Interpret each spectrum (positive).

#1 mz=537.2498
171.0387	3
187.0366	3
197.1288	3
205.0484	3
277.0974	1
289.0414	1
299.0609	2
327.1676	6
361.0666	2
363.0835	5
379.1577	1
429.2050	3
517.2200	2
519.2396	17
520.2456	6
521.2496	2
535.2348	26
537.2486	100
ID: No confident match or formula. Retention 3.0 min.

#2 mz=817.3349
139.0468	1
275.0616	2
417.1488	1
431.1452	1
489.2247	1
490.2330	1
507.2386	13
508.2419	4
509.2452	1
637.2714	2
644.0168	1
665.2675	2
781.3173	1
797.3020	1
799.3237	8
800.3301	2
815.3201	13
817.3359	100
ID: Losses from the precursor: H2O to 799.3237, C6H12O6 to 637.2714. Retention 2.8 min.

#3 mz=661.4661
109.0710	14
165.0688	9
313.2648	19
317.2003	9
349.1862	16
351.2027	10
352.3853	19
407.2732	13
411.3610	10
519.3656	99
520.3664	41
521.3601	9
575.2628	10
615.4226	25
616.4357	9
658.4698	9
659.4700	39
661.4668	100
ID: Ion formula probably C37H66NaO8+. Retention 6.7 min.

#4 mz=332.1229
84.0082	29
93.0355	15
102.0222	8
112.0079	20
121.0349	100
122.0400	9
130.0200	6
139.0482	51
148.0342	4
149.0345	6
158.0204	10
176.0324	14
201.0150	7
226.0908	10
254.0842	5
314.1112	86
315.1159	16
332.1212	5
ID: Losses from the precursor: H2O to 314.1112. By mass alone: 84.0082 C3H2NO2+. Retention 0.3 min.

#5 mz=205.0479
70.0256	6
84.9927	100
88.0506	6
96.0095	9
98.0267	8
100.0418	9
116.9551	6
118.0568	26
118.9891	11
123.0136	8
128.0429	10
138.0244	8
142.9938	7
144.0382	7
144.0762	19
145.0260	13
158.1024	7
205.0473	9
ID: Losses from the precursor: C2H4O2 to 145.0260. Retention 0.3 min.

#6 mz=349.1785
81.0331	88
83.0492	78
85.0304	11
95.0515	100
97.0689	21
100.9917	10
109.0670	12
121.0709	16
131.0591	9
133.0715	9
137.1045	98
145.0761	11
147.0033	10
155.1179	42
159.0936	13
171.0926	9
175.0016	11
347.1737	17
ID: By mass alone: 155.1179 C8H15N2O+, 145.0761 C9H9N2+, 83.0492 C5H7O+, 81.0331 C5H5O+. Retention 3.7 min.

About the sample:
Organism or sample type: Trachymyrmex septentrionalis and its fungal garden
MS platform: impact HD
Extract: dichloromethane:methanol 2:1
Material: fungus garden
Latitude and longitude as deposited: 34.59 N, 78.45 W
Project: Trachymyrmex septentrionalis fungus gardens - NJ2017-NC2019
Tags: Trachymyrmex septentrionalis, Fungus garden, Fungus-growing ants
